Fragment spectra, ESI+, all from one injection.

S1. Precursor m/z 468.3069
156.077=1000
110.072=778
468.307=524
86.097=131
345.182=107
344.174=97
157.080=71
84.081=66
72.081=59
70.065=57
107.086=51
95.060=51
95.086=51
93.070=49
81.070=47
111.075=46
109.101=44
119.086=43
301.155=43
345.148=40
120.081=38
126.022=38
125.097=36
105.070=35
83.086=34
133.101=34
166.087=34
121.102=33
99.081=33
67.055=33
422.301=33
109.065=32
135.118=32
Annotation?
Ion C24H42N3O6+, likely [M+H]+ of C24H41N3O6; structure open. RT = 3.1 min.
Annotated peaks: 70.065 C4H8N+ | 72.081 C4H10N+ | 81.070 C6H9+ | 84.081 C5H10N+ | 86.097 C5H12N+ | 93.070 C7H9+ | 95.060 C5H7N2+ | 95.086 C7H11+ | 107.086 C8H11+ | 109.101 C8H13+ | 110.072 C5H8N3+ | 119.086 C9H11+ | 156.077 C6H10N3O2+ | 468.307 C24H42N3O6+ precursor

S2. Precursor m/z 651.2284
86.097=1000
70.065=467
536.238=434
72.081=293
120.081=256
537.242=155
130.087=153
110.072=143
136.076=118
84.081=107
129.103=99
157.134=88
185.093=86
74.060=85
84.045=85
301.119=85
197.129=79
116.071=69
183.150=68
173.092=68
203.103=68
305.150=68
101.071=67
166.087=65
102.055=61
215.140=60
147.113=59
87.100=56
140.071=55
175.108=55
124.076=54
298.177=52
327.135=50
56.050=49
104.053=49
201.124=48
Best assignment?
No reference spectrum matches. Formula: undetermined. Fragments with one fitting formula: 173.092 C7H13N2O3+, 157.134 C8H17N2O+, 147.113 C6H15N2O2+, 140.071 C7H10NO2+, 136.076 C8H10NO+, 130.087 C6H12NO2+, 129.103 C6H13N2O+, 124.076 C7H10NO+, 120.081 C8H10N+, 116.071 C5H10NO2+, 110.072 C5H8N3+, 102.055 C4H8NO2+, 101.071 C4H9N2O+, 86.097 C5H12N+, 84.081 C5H10N+, 84.045 C4H6NO+, 74.060 C3H8NO+, 72.081 C4H10N+, 70.065 C4H8N+. RT = 3.1 min

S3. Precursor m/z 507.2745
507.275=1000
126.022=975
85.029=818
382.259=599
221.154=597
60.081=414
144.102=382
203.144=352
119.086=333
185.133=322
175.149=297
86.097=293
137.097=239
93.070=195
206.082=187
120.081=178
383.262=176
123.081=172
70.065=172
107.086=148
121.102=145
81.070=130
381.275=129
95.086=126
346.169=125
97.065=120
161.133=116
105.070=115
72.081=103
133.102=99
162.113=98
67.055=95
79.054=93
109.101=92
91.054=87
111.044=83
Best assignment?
Ion C23H43N2O8S+, likely [M+H]+ of C23H42N2O8S; structure open. RT = 3.1 min.
Annotated peaks: 60.081 C3H10N+ | 67.055 C5H7+ | 70.065 C4H8N+ | 72.081 C4H10N+ | 79.054 C6H7+ | 81.070 C6H9+ | 85.029 C4H5O2+ | 86.097 C5H12N+ | 91.054 C7H7+ | 93.070 C7H9+ | 95.086 C7H11+ | 97.065 C6H9O+ | 105.070 C8H9+ | 107.086 C8H11+ | 109.101 C8H13+ | 111.044 C6H7O2+ | 119.086 C9H11+ | 120.081 C8H10N+ | 123.081 C8H11O+ | 126.022 C2H8NO3S+ | 137.097 C9H13O+ | 144.102 C7H14NO2+ | 161.133 C12H17+ | 162.113 C7H16NO3+ | 175.149 C13H19+ | 185.133 C14H17+ | 203.144 C14H19O+ | 206.082 C11H12NO3+ | 221.154 C14H21O2+ | 346.169 C16H28NO5S+ | 381.275 C21H37N2O4+ | 382.259 C21H36NO5+ | 507.275 C23H43N2O8S+ precursor
Chance of each structure for C23H42N2O8S [M+H]+: 11% C[N+](C)(C)CC(CC(=O)[O-])OC(=O)CCCCCCCC=CCCCC(=O)NCCS(=O)(=O)O (in silico) | 89% none of these

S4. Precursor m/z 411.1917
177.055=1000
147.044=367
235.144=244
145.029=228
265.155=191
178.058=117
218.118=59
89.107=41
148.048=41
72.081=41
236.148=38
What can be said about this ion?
Likely COc1cc(C=CC(=O)NCCCCNC(=O)C=Cc2ccc(O)cc2)ccc1O (C23H26N2O5, [M+H]+). RT = 3.1 min.
Annotated peaks: 72.081 C4H10N+ | 89.107 C4H13N2+ | 145.029 C9H5O2+ | 147.044 C9H7O2+ coumaroyl acylium | 177.055 C10H9O3+ feruloyl acylium | 218.118 C13H16NO2+ from *CCCCNC(=O)C=Cc1ccc(O)cc1 | 235.144 C13H19N2O2+ from *NCCCCNC(=O)C=Cc1ccc(O)cc1 | 265.155 C14H21N2O3+
Chance of each structure for C23H26N2O5 [M+H]+: 72% COc1cc(C=CC(=O)NCCCCNC(=O)C=Cc2ccc(O)cc2)ccc1O | 4% Coumaroyl feruloylputrescine, COc1cc(C=CC(=O)N(CCCCN)C(=O)C=Cc2ccc(O)cc2)ccc1O | 24% none of these

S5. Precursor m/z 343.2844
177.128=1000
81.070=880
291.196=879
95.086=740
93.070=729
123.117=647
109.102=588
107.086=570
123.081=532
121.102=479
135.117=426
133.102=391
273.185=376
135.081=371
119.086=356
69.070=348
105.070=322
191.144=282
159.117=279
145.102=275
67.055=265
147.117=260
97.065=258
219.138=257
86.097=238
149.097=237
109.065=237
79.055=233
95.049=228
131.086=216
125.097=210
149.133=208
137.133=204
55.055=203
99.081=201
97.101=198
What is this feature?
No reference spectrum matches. Formula: undetermined. Fragments with one fitting formula: 137.133 C10H17+, 135.117 C10H15+, 135.081 C9H11O+, 131.086 C10H11+, 125.097 C8H13O+, 123.117 C9H15+, 123.081 C8H11O+, 119.086 C9H11+, 109.102 C8H13+, 109.065 C7H9O+, 107.086 C8H11+, 105.070 C8H9+, 99.081 C6H11O+, 97.101 C7H13+, 97.065 C6H9O+, 95.086 C7H11+, 95.049 C6H7O+, 93.070 C7H9+, 86.097 C5H12N+, 81.070 C6H9+, 79.055 C6H7+, 69.070 C5H9+, 67.055 C5H7+, 55.055 C4H7+. RT = 3.1 min

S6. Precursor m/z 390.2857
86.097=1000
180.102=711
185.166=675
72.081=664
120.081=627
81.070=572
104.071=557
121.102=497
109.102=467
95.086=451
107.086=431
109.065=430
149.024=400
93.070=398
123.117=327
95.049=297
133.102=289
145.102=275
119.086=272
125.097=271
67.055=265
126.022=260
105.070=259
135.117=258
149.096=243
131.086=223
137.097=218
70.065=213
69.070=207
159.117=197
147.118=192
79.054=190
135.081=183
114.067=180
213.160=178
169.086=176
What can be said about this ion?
Tentative composition C20H40NO6+. This scan alone may not settle the call. RT = 3.1 min.
Annotated peaks: 67.055 C5H7+ | 69.070 C5H9+ | 70.065 C4H8N+ | 72.081 C4H10N+ | 79.054 C6H7+ | 81.070 C6H9+ | 86.097 C5H12N+ | 93.070 C7H9+ | 95.049 C6H7O+ | 95.086 C7H11+ | 104.071 C4H10NO2+ | 105.070 C8H9+ | 107.086 C8H11+ | 109.065 C7H9O+ | 109.102 C8H13+ | 119.086 C9H11+ | 120.081 C8H10N+ | 123.117 C9H15+ | 125.097 C8H13O+ | 131.086 C10H11+ | 135.081 C9H11O+ | 135.117 C10H15+ | 137.097 C9H13O+ | 145.102 C11H13+ | 147.118 C11H15+ | 149.024 C8H5O3+ | 149.096 C10H13O+ | 159.117 C12H15+ | 169.086 C9H13O3+ | 180.102 C10H14NO2+

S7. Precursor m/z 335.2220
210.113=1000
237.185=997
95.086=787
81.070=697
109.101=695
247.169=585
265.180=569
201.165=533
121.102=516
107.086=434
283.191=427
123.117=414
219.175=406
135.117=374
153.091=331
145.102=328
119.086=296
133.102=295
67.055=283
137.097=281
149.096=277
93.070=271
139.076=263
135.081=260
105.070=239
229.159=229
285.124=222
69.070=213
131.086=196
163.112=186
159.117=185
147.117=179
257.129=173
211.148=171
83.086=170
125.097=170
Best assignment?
Ion formula C20H31O4+; adduct and structure open. RT = 3.1 min.
Annotated peaks: 67.055 C5H7+ | 69.070 C5H9+ | 81.070 C6H9+ | 83.086 C6H11+ | 93.070 C7H9+ | 95.086 C7H11+ | 105.070 C8H9+ | 107.086 C8H11+ | 109.101 C8H13+ | 119.086 C9H11+ | 123.117 C9H15+ | 125.097 C8H13O+ | 131.086 C10H11+ | 135.081 C9H11O+ | 135.117 C10H15+ | 137.097 C9H13O+ | 139.076 C8H11O2+ | 145.102 C11H13+ | 147.117 C11H15+ | 149.096 C10H13O+ | 153.091 C9H13O2+ | 159.117 C12H15+ | 163.112 C11H15O+ | 201.165 C15H21+ | 219.175 C15H23O+ | 229.159 C16H21O+ | 237.185 C15H25O2+ loss of C5H6O2 | 247.169 C16H23O2+ loss of C4H8O2 | 265.180 C16H25O3+ loss of C4H6O | 283.191 C16H27O4+ loss of C4H4

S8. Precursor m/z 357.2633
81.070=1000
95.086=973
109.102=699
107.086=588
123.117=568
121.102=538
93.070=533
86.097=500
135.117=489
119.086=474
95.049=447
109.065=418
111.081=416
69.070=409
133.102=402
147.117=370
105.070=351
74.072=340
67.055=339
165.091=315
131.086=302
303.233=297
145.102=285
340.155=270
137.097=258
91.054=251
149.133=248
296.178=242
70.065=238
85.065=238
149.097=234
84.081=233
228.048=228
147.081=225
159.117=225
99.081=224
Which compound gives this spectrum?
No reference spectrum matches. Formula: undetermined. Precursor loses 3 H2O to 303.233. Fragments with one fitting formula: 159.117 C12H15+, 149.133 C11H17+, 149.097 C10H13O+, 147.117 C11H15+, 145.102 C11H13+, 137.097 C9H13O+, 135.117 C10H15+, 131.086 C10H11+, 123.117 C9H15+, 119.086 C9H11+, 111.081 C7H11O+, 109.102 C8H13+, 109.065 C7H9O+, 107.086 C8H11+, 105.070 C8H9+, 99.081 C6H11O+, 95.086 C7H11+, 95.049 C6H7O+, 93.070 C7H9+, 91.054 C7H7+, 86.097 C5H12N+, 85.065 C5H9O+, 84.081 C5H10N+, 81.070 C6H9+, 74.072 C2H8N3+, 70.065 C4H8N+, 69.070 C5H9+, 67.055 C5H7+. RT = 3.1 min

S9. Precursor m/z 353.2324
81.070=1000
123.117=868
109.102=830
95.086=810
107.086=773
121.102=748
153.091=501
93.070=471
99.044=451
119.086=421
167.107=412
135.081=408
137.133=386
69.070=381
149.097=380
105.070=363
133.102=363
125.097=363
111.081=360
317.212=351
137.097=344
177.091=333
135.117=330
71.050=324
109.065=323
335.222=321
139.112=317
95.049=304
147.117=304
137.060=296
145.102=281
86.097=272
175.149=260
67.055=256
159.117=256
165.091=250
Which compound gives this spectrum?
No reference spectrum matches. Formula: undetermined. Precursor loses H2O to 335.222, 2 H2O to 317.212. Fragments with one fitting formula: 159.117 C12H15+, 149.097 C10H13O+, 147.117 C11H15+, 145.102 C11H13+, 139.112 C9H15O+, 137.133 C10H17+, 137.097 C9H13O+, 137.060 C8H9O2+, 135.117 C10H15+, 135.081 C9H11O+, 125.097 C8H13O+, 123.117 C9H15+, 119.086 C9H11+, 111.081 C7H11O+, 109.102 C8H13+, 109.065 C7H9O+, 107.086 C8H11+, 105.070 C8H9+, 99.044 C5H7O2+, 95.086 C7H11+, 95.049 C6H7O+, 93.070 C7H9+, 86.097 C5H12N+, 81.070 C6H9+, 71.050 C4H7O+, 69.070 C5H9+, 67.055 C5H7+. RT = 3.1 min

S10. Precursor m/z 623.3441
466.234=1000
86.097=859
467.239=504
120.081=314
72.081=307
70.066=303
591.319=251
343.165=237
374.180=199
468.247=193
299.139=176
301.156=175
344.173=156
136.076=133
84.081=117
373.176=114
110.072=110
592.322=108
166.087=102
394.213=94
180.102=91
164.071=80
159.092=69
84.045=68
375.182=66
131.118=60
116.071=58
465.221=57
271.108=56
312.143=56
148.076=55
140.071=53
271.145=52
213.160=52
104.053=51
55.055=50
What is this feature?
Tentative composition C34H47N4O7+. This scan alone may not settle the call. RT = 3.2 min.
Annotated peaks: 55.055 C4H7+ | 70.066 C4H8N+ | 72.081 C4H10N+ | 84.045 C4H6NO+ | 84.081 C5H10N+ | 86.097 C5H12N+ | 110.072 C5H8N3+ | 116.071 C5H10NO2+ | 120.081 C8H10N+ | 131.118 C6H15N2O+ | 136.076 C8H10NO+ | 140.071 C7H10NO2+ | 148.076 C9H10NO+ | 159.092 C10H11N2+ | 164.071 C9H10NO2+ | 166.087 C9H12NO2+ | 180.102 C10H14NO2+ | 213.160 C11H21N2O2+ | 271.108 C15H15N2O3+ | 271.145 C16H19N2O2+ | 299.139 C17H19N2O3+ | 301.156 C17H21N2O3+ | 343.165 C19H23N2O4+ | 344.173 C16H26NO7+ | 373.176 C20H25N2O5+ | 374.180 C15H26N4O7+• | 394.213 C23H28N3O3+ | 466.234 C26H32N3O5+ | 591.319 C33H43N4O6+ loss of CH4O

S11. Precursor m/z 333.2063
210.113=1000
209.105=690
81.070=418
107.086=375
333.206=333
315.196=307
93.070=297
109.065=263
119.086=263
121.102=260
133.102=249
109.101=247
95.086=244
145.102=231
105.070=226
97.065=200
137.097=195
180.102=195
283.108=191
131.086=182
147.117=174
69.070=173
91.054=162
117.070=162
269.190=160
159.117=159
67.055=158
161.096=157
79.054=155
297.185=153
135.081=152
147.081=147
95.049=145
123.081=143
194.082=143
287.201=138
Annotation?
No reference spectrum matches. Formula: undetermined. Precursor loses H2O to 315.196, 2 H2O to 297.185, CH2O2 to 287.201, CH2O2 + H2O to 269.190. Fragments with one fitting formula: 159.117 C12H15+, 147.117 C11H15+, 145.102 C11H13+, 137.097 C9H13O+, 135.081 C9H11O+, 131.086 C10H11+, 123.081 C8H11O+, 119.086 C9H11+, 117.070 C9H9+, 109.101 C8H13+, 109.065 C7H9O+, 107.086 C8H11+, 105.070 C8H9+, 97.065 C6H9O+, 95.086 C7H11+, 95.049 C6H7O+, 93.070 C7H9+, 91.054 C7H7+, 81.070 C6H9+, 79.054 C6H7+, 69.070 C5H9+, 67.055 C5H7+. RT = 3.2 min

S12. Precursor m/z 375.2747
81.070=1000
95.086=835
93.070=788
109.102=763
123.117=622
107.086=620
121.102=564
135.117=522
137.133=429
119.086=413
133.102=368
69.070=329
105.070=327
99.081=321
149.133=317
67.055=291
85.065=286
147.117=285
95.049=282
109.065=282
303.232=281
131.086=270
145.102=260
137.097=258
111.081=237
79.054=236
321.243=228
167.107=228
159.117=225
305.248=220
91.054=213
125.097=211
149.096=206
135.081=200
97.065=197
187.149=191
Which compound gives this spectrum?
Ion C20H39O6+, likely [M+H]+ of C20H38O6; structure open. RT = 3.2 min.
Annotated peaks: 67.055 C5H7+ | 69.070 C5H9+ | 79.054 C6H7+ | 81.070 C6H9+ | 85.065 C5H9O+ | 91.054 C7H7+ | 93.070 C7H9+ | 95.049 C6H7O+ | 95.086 C7H11+ | 97.065 C6H9O+ | 99.081 C6H11O+ | 105.070 C8H9+ | 107.086 C8H11+ | 109.065 C7H9O+ | 109.102 C8H13+ | 111.081 C7H11O+ | 119.086 C9H11+ | 123.117 C9H15+ | 125.097 C8H13O+ | 131.086 C10H11+ | 135.081 C9H11O+ | 135.117 C10H15+ | 137.097 C9H13O+ | 137.133 C10H17+ | 145.102 C11H13+ | 147.117 C11H15+ | 149.096 C10H13O+ | 149.133 C11H17+ | 159.117 C12H15+ | 167.107 C10H15O2+ | 187.149 C14H19+ | 303.232 C20H31O2+ loss of H8O4 | 321.243 C20H33O3+ loss of 3 H2O

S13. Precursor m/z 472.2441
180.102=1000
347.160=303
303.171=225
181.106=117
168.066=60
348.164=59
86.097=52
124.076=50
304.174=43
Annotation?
Tentative composition C25H34N3O6+. This spectrum alone may not be enough to confirm it. RT = 3.2 min.
Annotated peaks: 86.097 C5H12N+ | 124.076 C7H10NO+ | 168.066 C8H10NO3+ | 180.102 C10H14NO2+ | 303.171 C17H23N2O3+ | 347.160 C18H23N2O5+
Chance of each structure for C25H33N3O6 [M+H]+: 10% O=C(C=Cc1ccc(O)c(O)c1)NCCCCNCCCNC(=O)CCc1ccc(O)c(O)c1 | 3% NCCCCN(CCCNC(=O)CCc1ccc(O)c(O)c1)C(=O)C=Cc1ccc(O)c(O)c1 (in silico) | 87% none of these

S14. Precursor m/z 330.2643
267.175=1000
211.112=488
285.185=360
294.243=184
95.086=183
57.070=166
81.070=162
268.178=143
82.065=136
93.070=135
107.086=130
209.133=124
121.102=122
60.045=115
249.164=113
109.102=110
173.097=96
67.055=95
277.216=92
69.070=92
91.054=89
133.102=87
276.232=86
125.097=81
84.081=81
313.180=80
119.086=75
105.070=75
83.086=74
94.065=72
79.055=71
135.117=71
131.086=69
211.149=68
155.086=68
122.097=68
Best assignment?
Tentative composition C18H36NO4+. Much of the strong signal is not assigned to this ion. RT = 3.2 min

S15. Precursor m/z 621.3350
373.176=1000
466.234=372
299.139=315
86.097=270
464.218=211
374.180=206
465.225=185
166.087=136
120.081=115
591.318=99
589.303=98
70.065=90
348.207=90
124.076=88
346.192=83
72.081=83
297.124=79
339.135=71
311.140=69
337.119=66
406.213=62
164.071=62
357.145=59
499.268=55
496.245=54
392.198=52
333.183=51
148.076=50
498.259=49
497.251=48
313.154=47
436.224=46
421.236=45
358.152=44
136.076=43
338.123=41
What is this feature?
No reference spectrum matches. Formula: undetermined. Fragments with one fitting formula: 124.076 C7H10NO+, 120.081 C8H10N+, 86.097 C5H12N+, 72.081 C4H10N+, 70.065 C4H8N+. RT = 3.2 min

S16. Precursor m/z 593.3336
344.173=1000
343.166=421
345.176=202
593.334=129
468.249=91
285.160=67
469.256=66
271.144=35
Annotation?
Ion C33H45N4O6+, likely [M+H]+ of C33H44N4O6; structure open. Likely class: Tetrapyrroles and derivatives. RT = 3.2 min.
Annotated peaks: 285.160 C17H21N2O2+ | 343.166 C19H23N2O4+ | 344.173 C19H24N2O4+• | 468.249 C26H34N3O5+ | 593.334 C33H45N4O6+ precursor
Chance of each structure for C33H44N4O6 [M+H]+: 16% CCC1=C(C)C(Cc2[nH]c(C=C3N=C(CC4NC(=O)C(C)C4CC)C(C)=C3CCC(=O)O)c(CCC(=O)O)c2C)NC1=O (in silico) | 84% none of these

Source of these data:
Source: Mus musculus
Instrument: Q-Exactive
Study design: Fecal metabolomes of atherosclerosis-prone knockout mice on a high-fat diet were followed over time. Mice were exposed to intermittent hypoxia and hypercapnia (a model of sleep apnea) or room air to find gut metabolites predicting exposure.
Sample: material: feces
Dataset: assorted dataset
